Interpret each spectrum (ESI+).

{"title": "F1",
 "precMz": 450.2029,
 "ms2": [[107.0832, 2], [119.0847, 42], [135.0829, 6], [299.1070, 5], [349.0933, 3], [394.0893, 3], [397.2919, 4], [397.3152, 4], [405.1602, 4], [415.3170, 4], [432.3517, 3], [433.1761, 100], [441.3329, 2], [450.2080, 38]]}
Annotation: Formula candidates: C25H28N3O5+ (score 0.27, explains 48%); C20H33N3NaO5S+ (score 0.10, explains 59%). Mass differences fit NH3 to 433.1761. Fragments with one fitting formula: 119.0847 C9H11+. Observed at 61 s.

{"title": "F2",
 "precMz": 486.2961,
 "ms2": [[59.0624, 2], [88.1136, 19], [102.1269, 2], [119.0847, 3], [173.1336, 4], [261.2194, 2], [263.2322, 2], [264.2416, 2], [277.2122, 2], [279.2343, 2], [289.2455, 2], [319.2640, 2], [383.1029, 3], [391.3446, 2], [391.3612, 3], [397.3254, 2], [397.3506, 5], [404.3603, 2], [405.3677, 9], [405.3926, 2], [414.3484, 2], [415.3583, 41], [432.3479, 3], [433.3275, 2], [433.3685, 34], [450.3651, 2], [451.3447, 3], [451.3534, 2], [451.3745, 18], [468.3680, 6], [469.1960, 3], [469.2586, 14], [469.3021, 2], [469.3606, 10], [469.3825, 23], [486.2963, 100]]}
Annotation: Tentative composition C27H45KNO4+. Another ion of the same compound would help confirm this. Observed at 62 s.

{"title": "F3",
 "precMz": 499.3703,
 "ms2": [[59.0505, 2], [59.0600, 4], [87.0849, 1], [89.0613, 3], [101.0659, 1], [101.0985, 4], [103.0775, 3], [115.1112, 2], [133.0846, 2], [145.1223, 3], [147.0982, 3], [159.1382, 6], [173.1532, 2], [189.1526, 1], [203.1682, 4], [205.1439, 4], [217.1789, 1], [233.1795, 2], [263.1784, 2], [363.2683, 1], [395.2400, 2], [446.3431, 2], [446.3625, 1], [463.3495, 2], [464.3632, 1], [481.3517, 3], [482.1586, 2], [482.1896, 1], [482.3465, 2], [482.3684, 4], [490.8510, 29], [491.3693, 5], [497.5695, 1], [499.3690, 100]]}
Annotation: Fragments with one fitting formula: 159.1382 C9H19O2+, 59.0600 C2H7N2+. Observed at 62 s.

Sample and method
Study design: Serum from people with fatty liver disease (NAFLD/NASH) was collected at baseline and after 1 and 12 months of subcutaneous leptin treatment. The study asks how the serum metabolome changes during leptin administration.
Run type: pooled QC
Method: positive mode QTOF
Data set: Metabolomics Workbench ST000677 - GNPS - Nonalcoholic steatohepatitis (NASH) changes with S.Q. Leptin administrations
